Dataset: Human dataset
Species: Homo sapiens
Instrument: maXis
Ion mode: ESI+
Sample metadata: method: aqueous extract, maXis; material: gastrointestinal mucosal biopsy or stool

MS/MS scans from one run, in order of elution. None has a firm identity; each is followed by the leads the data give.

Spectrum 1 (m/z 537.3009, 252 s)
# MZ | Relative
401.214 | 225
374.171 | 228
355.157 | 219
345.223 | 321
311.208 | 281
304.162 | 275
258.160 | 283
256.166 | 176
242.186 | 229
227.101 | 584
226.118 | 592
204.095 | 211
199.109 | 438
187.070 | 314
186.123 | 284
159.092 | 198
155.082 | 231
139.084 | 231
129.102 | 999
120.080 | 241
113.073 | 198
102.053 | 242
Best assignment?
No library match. Formula: undetermined. Small ions: 120.080 C8H10N+, 102.053 C4H8NO2+.

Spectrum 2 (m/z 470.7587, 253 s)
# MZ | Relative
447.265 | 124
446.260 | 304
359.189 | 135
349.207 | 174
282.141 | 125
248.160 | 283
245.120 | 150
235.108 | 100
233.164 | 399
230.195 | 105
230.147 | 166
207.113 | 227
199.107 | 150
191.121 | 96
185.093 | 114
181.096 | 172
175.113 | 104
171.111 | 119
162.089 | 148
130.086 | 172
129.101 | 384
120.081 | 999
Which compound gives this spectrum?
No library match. Formula: undetermined. Small ions: 120.081 C8H10N+.

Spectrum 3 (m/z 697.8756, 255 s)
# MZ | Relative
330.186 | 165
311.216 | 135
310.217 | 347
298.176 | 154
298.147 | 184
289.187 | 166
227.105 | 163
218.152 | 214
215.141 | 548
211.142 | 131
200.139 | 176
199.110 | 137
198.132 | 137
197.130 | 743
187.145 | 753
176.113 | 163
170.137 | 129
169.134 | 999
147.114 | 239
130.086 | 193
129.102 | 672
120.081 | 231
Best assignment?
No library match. Formula: undetermined. Small ions: 120.081 C8H10N+.

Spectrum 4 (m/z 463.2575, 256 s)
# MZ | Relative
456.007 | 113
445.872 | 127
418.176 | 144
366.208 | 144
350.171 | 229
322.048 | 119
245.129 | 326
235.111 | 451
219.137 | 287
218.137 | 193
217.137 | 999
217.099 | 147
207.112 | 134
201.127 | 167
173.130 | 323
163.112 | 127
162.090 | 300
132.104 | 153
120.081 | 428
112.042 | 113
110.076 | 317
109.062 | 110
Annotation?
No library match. Formula: undetermined. Small ions: 163.112 C11H15O+, 120.081 C8H10N+.

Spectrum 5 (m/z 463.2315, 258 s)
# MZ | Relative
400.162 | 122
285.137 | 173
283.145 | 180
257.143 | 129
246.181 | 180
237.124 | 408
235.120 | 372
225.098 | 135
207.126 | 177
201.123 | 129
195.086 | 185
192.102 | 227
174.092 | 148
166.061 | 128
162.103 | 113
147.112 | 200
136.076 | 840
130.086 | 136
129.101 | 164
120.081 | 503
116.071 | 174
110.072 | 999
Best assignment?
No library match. Formula: undetermined. Small ions: 136.076 C8H10NO+, 120.081 C8H10N+, 116.071 C5H10NO2+.

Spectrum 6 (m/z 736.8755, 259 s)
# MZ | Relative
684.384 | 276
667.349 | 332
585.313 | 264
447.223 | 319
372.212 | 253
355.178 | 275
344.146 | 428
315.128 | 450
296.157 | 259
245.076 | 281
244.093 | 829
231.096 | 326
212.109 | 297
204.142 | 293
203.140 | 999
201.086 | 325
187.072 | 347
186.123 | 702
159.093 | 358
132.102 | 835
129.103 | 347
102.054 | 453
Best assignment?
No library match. Formula: undetermined. Small ions: 129.103 C6H13N2O+, 102.054 C4H8NO2+.

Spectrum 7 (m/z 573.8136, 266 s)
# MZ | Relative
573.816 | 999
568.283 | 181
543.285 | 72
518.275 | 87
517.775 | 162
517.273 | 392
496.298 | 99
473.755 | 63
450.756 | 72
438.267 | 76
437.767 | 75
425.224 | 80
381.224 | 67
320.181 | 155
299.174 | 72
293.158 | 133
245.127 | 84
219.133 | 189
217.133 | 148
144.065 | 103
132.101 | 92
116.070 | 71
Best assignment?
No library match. Formula: undetermined. Small ions: 144.065 C6H10NO3+, 116.070 C5H10NO2+.

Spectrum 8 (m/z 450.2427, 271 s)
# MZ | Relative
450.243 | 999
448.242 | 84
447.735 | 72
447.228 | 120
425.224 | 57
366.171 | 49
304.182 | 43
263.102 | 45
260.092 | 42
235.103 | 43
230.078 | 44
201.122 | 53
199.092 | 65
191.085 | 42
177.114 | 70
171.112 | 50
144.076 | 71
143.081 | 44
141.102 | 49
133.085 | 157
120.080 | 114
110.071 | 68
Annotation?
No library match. Formula: undetermined.

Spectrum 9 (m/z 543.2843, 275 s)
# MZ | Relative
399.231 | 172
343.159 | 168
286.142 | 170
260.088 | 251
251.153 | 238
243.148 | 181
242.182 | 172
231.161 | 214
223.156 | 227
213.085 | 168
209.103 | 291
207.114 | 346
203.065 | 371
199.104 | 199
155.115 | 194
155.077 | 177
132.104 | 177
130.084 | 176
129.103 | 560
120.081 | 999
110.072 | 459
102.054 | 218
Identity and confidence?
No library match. Formula: undetermined. Small ions: 129.103 C6H13N2O+, 120.081 C8H10N+, 102.054 C4H8NO2+.

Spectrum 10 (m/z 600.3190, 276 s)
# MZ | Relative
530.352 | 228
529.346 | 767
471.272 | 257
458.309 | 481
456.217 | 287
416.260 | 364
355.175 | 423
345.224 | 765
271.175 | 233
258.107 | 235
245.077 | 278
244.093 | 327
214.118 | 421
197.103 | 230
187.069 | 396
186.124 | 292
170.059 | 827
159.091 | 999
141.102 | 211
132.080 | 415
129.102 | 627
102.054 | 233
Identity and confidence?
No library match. Formula: undetermined. Small ions: 132.080 C9H10N+, 102.054 C4H8NO2+.

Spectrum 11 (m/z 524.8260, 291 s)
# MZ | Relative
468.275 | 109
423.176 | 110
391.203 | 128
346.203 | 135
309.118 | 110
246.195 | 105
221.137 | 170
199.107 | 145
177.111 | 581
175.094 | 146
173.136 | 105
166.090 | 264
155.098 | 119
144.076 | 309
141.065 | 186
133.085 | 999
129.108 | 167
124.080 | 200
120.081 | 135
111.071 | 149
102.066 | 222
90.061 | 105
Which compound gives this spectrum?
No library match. Formula: undetermined. Small ions: 120.081 C8H10N+.

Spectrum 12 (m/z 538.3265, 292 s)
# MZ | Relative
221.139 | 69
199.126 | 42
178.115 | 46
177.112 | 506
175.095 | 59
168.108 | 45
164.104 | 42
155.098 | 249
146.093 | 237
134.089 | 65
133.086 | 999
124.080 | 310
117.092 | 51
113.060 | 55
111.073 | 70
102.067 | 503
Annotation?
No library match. Formula: undetermined. Small ions: 117.092 C6H13O2+, 113.060 C6H9O2+.

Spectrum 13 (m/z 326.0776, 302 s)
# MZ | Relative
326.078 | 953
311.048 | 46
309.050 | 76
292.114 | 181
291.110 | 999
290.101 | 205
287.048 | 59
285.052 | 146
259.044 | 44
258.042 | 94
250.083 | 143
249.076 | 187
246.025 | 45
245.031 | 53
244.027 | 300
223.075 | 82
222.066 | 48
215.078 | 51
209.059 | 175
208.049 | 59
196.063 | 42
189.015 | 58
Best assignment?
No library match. Ranked ion formulas (unconfirmed): C15H17ClNO5+ (score 0.46, explains 74%). Neutral losses: HCl to 290.101.

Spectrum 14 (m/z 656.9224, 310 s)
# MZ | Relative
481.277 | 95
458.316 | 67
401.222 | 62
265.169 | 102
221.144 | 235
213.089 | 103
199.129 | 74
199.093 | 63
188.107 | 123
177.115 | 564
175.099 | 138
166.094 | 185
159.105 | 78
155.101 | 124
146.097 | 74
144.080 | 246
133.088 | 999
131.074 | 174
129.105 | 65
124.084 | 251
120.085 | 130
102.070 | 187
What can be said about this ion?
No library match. Formula: undetermined. Small ions: 144.080 C10H10N+.

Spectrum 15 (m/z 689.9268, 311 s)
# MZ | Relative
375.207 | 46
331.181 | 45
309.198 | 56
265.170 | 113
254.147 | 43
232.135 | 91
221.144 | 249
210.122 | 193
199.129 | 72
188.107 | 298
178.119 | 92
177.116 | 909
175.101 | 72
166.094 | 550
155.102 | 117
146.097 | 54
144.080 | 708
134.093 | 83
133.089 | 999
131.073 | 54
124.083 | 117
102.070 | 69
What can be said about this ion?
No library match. Formula: undetermined. Small ions: 146.097 C10H12N+, 144.080 C10H10N+.

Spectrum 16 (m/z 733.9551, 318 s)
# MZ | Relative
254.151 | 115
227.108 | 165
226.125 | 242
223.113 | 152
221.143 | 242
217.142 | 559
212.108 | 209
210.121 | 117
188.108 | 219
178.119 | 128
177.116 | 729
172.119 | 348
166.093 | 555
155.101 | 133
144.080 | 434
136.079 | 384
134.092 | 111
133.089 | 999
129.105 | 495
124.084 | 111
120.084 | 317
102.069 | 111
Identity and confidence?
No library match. Formula: undetermined. Small ions: 144.080 C10H10N+.

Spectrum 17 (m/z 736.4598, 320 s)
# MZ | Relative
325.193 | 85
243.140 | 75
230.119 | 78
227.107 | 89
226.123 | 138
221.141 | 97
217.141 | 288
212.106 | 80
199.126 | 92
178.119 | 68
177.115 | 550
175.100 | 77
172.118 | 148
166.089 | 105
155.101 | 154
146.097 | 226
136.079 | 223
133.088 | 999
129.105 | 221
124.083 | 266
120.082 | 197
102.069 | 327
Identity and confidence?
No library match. Formula: undetermined. Small ions: 172.118 C6H14N5O+, 146.097 C10H12N+.

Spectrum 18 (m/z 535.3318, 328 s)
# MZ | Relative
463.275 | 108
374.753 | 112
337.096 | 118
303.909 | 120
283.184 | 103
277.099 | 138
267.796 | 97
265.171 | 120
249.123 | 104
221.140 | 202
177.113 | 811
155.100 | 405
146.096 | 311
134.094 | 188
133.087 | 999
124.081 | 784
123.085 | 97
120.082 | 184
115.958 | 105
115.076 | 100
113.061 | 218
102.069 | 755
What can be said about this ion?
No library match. Formula: undetermined. Small ions: 146.096 C10H12N+, 120.082 C8H10N+.

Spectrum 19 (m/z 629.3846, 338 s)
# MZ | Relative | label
525.283 | 61 | 
481.256 | 86 | 
437.233 | 87 | 
393.206 | 51 | 
243.117 | 57 | C19H15+
221.137 | 167 | C10H21O5+
199.123 | 77 | 
188.101 | 90 | 
178.115 | 52 | 
177.112 | 587 | C8H17O4+
175.094 | 86 | 
168.106 | 74 | 
166.088 | 159 | 
159.101 | 47 | C8H15O3+
155.098 | 114 | 
146.093 | 254 | 
144.076 | 266 | 
134.088 | 83 | 
133.085 | 999 | C6H13O3+
131.069 | 117 | C6H11O3+
124.080 | 285 | 
102.067 | 355 | 
What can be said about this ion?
Best ion formula, uncertain: C33H57O11+. The call may need more than this one scan.

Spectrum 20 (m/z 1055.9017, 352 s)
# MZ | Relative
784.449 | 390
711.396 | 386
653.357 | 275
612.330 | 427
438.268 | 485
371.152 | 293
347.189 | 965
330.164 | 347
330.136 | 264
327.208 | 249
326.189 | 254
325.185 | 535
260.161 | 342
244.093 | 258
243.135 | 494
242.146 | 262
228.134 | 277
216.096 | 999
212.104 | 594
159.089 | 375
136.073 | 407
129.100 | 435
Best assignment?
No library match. Formula: undetermined.

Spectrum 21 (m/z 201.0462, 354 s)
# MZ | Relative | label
198.849 | 65 | 
185.100 | 81 | 
178.959 | 76 | 
169.933 | 72 | 
167.079 | 68 | 
166.076 | 779 | 
165.069 | 999 | C13H9+ (HCl lost)
160.957 | 66 | 
153.954 | 61 | 
142.960 | 57 | 
141.957 | 94 | 
136.005 | 64 | 
133.975 | 75 | 
129.972 | 64 | 
127.994 | 76 | 
124.970 | 61 | 
116.974 | 56 | 
115.055 | 68 | C9H7+ (C4H3Cl lost)
113.968 | 56 | 
110.026 | 73 | 
96.939 | 135 | 
95.971 | 61 | 
Which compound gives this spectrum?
Best ion formula, uncertain: C13H10Cl+.
Chance of each structure: 0.27 4-Chlorobenzhydrol, OC(c1ccccc1)c1ccc(Cl)cc1 as [M+H-H2O]+; 0.08 ClC1=C2CC=CC=C2c2ccccc21 as [M+H]+; 0.65 not listed

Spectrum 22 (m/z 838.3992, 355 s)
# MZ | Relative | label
707.301 | 205 | C32H47N6O10S+
560.233 | 178 | 
543.223 | 191 | 
542.225 | 381 | 
431.200 | 380 | 
429.174 | 162 | 
413.181 | 509 | 
345.164 | 159 | 
344.162 | 794 | 
316.163 | 281 | 
298.138 | 206 | 
279.171 | 289 | 
245.094 | 999 | 
185.092 | 207 | C8H13N2O3+
143.122 | 185 | 
136.074 | 183 | C8H10NO+
132.102 | 175 | C6H14NO2+
130.065 | 172 | C9H8N+
129.101 | 366 | C6H13N2O+
120.081 | 162 | C8H10N+
110.070 | 204 | C5H8N3+
104.051 | 501 | 
Best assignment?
Best ion formula, uncertain: C38H60N7O12S+.
